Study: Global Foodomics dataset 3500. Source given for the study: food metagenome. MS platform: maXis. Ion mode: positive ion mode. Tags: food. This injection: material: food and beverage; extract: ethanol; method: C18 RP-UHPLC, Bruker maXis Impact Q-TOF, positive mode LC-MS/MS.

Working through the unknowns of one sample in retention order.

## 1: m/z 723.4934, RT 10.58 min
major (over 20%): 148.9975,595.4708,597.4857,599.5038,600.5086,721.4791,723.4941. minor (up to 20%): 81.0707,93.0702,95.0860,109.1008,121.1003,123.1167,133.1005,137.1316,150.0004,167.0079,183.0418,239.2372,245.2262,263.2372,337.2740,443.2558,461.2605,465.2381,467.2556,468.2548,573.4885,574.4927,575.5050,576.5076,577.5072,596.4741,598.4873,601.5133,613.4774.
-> Tentative composition C41H72O8P+. This scan alone may not settle the call.

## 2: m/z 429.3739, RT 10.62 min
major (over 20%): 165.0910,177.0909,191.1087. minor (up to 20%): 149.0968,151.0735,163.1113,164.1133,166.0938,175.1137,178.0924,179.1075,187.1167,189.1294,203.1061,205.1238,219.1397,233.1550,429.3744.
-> Ion formula C29H49O2+; adduct and structure open. Class: Prenol lipids. This scan alone may not settle the call. Estimated probability 0.93.
Peak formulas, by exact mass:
- 429.3744 precursor
- 203.1061 C13H15O2+
- 177.0909 C11H13O2+
- 165.0910 C10H13O2+
- 163.1113 C11H15O+
- 149.0968 C10H13O+
Structure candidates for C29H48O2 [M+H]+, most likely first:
- C=C(C)CCCC(C)CCCC(C)CCCC1(C)CCc2c(C)c(O)c(C)c(C)c2O1, p=30%
- C=C(C)C(CCC(C)CCCC(C)C)CCC1(C)CCc2c(C)c(O)c(C)c(C)c2O1, p=3%
- not listed, p=67%

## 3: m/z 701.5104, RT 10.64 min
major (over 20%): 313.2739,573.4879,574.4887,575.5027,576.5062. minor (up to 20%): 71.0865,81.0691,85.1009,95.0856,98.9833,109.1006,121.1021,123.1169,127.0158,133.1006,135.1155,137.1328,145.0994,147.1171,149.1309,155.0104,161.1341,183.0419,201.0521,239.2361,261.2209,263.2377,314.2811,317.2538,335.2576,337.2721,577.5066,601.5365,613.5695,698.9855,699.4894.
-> [M+H]+ of C39H73O8P; a weak lead is 1-palmitoyl-2-linoleoyl-glycero-3-phosphoethanol, CCCCCC=CCC=CCCCCCCCC(=O)OC(COC(=O)CCCCCCCCCCCCCCC)COP(=O)(O)OCC or something close to it. Class: Glycerophospholipids. Estimated probability 0.54.
Peak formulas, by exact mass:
- 575.5027 C37H67O4+
- 573.4879 C37H65O4+
- 337.2721 C21H37O3+
- 335.2576 C21H35O3+
- 313.2739 C19H37O3+
- 261.2209 C18H29O+
- 239.2361 C16H31O+
- 201.0521 C5H14O6P+
- 183.0419 C5H12O5P+
- 137.1328 C10H17+
- 127.0158 C2H8O4P+
- 123.1169 C9H15+
- 109.1006 C8H13+
- 95.0856 C7H11+
- 85.1009 C6H13+
Structure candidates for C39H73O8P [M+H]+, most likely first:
- 1-palmitoyl-2-linoleoyl-glycero-3-phosphoethanol, CCCCCC=CCC=CCCCCCCCC(=O)OC(COC(=O)CCCCCCCCCCCCCCC)COP(=O)(O)OCC, p=54%
- CCCCCC=CCC=CCCCCCCCC(=O)OCC(COP(=O)(O)OCC)OC(=O)CCCCCCCCCCCCCCC, p=13%
- CCCCCC=CCC=CCCCCCCCC(=O)OC(COC(=O)C(C)CCCCCCCCCCCCC)COP(=O)(O)OCC, p=3%
- not listed, p=30%

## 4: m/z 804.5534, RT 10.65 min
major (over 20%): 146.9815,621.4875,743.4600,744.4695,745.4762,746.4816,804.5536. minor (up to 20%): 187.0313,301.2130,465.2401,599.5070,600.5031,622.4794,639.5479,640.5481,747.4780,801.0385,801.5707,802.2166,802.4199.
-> Tentatively the lipid PC O-36:5;O (C44H80NO8P, [M+Na]+). This scan alone may not settle the call. Estimated probability 0.55.
Peak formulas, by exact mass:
- 804.5536 precursor
- 745.4762 C41H71NaO8P+ (loss of C3H9N)
- 639.5479 C39H76O4P+
- 621.4875 C41H65O4+
- 465.2401 C25H38O6P+
- 301.2130 C18H30NaO2+
- 146.9815 C2H5NaO4P+

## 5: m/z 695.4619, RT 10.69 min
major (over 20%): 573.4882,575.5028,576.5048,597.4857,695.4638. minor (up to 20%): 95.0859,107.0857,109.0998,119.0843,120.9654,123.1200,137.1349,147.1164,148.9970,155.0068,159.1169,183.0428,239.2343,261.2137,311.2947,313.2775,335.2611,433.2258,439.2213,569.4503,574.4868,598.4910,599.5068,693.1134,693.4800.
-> Ion formula C37H69NaO8P+; adduct and structure open. This scan alone may not settle the call.

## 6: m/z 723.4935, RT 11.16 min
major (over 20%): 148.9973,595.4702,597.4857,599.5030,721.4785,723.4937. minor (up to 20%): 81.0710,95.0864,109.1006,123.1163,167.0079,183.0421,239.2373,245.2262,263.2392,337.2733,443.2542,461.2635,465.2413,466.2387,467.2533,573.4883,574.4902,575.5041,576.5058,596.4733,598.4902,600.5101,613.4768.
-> [M+Na]+ of C39H73O8P; a weak lead is CCCCCC=CCC=CCCCCCCCC(=O)OCC(COP(=O)(O)OCC)OC(=O)CCCCCCCCCCCCCCC or something close to it. Class: Glycerophospholipids. Another ion of the same compound would help confirm this. Estimated probability 0.52.
Peak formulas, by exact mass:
- 723.4937 precursor
- 575.5041 C37H67O4+
- 573.4883 C37H65O4+
- 467.2533 C23H41NaO6P+
- 239.2373 C16H31O+
- 167.0079 C2H9NaO5P+
- 148.9973 C2H7NaO4P+
- 109.1006 C8H13+

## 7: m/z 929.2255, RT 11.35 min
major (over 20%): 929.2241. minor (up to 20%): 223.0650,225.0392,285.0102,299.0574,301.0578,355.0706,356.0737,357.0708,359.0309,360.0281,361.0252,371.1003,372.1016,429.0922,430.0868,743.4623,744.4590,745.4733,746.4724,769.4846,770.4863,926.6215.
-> Likely siloxane background ion. Estimated probability 0.95.

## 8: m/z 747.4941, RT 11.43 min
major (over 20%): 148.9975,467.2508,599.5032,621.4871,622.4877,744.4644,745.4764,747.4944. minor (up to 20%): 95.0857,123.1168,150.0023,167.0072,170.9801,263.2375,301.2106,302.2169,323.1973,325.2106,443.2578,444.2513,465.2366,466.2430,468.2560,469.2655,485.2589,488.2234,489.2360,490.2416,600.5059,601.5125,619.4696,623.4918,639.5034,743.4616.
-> Ion formula C41H73NaO8P+; adduct and structure open.

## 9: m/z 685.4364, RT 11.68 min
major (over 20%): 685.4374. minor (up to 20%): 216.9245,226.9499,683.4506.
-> Ion formula C42H63NaO4P+; adduct and structure open. Another ion of the same compound would help confirm this.

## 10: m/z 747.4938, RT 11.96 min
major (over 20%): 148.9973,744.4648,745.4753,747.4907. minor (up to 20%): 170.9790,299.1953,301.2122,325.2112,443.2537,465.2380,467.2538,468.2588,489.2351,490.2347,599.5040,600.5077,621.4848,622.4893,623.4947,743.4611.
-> Ion formula C41H73NaO8P+; adduct and structure open.

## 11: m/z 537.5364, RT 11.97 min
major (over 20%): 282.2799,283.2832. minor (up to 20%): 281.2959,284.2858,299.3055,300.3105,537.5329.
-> Ion formula C34H69N2O2+; adduct and structure open.

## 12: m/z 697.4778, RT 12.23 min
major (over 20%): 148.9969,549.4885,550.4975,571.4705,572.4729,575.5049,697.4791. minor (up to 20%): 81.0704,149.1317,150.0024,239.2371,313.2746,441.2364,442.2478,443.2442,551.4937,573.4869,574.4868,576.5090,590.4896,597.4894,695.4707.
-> Ion C37H71NaO8P+, likely [M+Na]+ of C37H71O8P; structure open. Class: Glycerophospholipids. Estimated probability 0.76.
Peak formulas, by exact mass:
- 697.4791 precursor
- 571.4705 C35H64NaO4+
- 549.4885 C35H65O4+
- 441.2364 C21H39NaO6P+
- 239.2371 C16H31O+
- 149.1317 C11H17+
- 148.9969 C2H7NaO4P+
- 81.0704 C6H9+
Structure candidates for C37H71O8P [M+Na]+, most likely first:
- CCCCCCC=CCCCCCCCC(=O)OC(COC(=O)CCCCCCCCCCCCCCC)COP(=O)(O)OCC, p=30%
- CCCCCCCCC=CCCCCCCCC(=O)OC(COC(=O)CCCCCCCCCCCCC)COP(=O)(O)OCC, p=5%
- CCCCC=CCCCCCCCC(=O)OC(COC(=O)CCCCCCCCCCCCCCCCC)COP(=O)(O)OCC, p=3%
- not listed, p=62%

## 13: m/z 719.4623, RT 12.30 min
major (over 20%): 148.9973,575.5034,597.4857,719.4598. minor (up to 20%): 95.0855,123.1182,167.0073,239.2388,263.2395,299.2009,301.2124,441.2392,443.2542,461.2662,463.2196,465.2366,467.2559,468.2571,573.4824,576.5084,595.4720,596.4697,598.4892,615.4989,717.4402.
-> Ion C39H69NaO8P+, likely [M+Na]+ of C39H69O8P; structure open. Class: Glycerophospholipids. This scan alone may not settle the call. Estimated probability 0.86.
Peak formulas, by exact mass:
- 719.4598 precursor
- 615.4989 C39H67O5+
- 597.4857 C37H66NaO4+
- 575.5034 C37H67O4+
- 467.2559 C25H40O6P+
- 465.2366 C23H39NaO6P+
- 441.2392 C23H38O6P+
- 167.0073 C2H9NaO5P+
- 148.9973 C2H7NaO4P+

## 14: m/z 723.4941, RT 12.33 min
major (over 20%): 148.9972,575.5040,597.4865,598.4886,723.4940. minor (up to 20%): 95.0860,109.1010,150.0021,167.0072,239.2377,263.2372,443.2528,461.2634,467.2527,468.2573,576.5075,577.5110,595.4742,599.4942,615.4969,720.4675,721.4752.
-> [M+Na]+ of C39H73O8P; a weak lead is CCCCCC=CCC=CCCCCCCCC(=O)OCC(COP(=O)(O)OCC)OC(=O)CCCCCCCCCCCCCCC or something close to it. Class: Glycerophospholipids. Estimated probability 0.53.
Peak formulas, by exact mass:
- 723.4940 precursor
- 575.5040 C37H67O4+
- 467.2527 C23H41NaO6P+
- 443.2528 C21H41NaO6P+
- 167.0072 C2H9NaO5P+
- 148.9972 C2H7NaO4P+
Structure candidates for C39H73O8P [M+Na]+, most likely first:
- 1-palmitoyl-2-linoleoyl-glycero-3-phosphoethanol, CCCCCC=CCC=CCCCCCCCC(=O)OC(COC(=O)CCCCCCCCCCCCCCC)COP(=O)(O)OCC, p=30%
- CCCCCC=CCC=CCCCCCCCC(=O)OCC(COP(=O)(O)OCC)OC(=O)CCCCCCCCCCCCCCC, p=20%
- CCCCCC=CCC=CCCCCCCCC(=O)OC(COC(=O)C(C)CCCCCCCCCCCCC)COP(=O)(O)OCC, p=4%
- not listed, p=46%

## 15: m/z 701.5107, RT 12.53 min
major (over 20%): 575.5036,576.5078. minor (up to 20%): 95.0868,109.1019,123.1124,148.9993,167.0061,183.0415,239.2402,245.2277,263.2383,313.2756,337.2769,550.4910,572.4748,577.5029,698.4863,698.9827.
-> [M+H]+ of C39H73O8P; a weak lead is CCCCCC=CCC=CCCCCCCCC(=O)OCC(COP(=O)(O)OCC)OC(=O)CCCCCCCCCCCCCCC or something close to it. Class: Glycerophospholipids. Estimated probability 0.53.
Peak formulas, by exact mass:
- 575.5036 C37H67O4+
- 183.0415 C5H12O5P+
- 148.9993 C4H6O4P+
- 109.1019 C8H13+
Structure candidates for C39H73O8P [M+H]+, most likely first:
- 1-palmitoyl-2-linoleoyl-glycero-3-phosphoethanol, CCCCCC=CCC=CCCCCCCCC(=O)OC(COC(=O)CCCCCCCCCCCCCCC)COP(=O)(O)OCC, p=30%
- CCCCCC=CCC=CCCCCCCCC(=O)OCC(COP(=O)(O)OCC)OC(=O)CCCCCCCCCCCCCCC, p=14%
- CCCCCCCC=CCCCCCCCC(=O)OCC(COP(=O)(O)OCC)OC(=O)CCCCCCCC=CCCCCCCC, p=4%
- not listed, p=52%

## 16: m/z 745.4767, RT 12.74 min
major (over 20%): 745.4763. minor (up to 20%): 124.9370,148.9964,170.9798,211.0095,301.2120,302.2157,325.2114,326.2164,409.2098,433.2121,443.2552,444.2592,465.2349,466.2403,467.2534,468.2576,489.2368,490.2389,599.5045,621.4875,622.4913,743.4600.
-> Tentative composition C41H71NaO8P+. This scan alone may not settle the call.
